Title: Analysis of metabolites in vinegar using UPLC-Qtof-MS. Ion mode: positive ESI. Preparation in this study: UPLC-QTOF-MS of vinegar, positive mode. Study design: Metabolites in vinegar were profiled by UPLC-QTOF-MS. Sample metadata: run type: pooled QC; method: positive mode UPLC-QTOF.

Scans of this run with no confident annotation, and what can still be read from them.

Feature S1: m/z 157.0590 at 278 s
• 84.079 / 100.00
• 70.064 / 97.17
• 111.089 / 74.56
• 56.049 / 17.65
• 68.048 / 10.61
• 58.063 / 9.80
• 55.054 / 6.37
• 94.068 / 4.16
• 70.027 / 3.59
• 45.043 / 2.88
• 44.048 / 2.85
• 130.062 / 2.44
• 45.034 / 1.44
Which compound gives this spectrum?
Likely formula C6H8N2O3 ([M+H]+, ion C6H9N2O3+). Some main peaks are unassigned, so the spectrum may be mixed.

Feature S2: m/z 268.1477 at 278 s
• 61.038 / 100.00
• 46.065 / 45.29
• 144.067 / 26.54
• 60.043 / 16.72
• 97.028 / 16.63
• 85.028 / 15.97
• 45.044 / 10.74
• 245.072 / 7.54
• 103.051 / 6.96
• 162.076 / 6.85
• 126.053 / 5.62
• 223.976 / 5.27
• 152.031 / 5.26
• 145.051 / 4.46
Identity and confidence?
Fragments with one fitting formula: 60.043 C2H6NO+, 46.065 C2H8N+. Tentative formulas, best first: C9H22N3O6+ (score 0.13, explains 92%).

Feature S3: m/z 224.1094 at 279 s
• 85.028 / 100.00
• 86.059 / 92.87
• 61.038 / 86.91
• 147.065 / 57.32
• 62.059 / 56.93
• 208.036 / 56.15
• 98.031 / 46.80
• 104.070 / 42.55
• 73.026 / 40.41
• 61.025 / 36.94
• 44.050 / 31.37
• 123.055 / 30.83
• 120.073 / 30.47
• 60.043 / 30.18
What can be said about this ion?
The ion is C8H18NO6+. This scan alone may not settle the call.
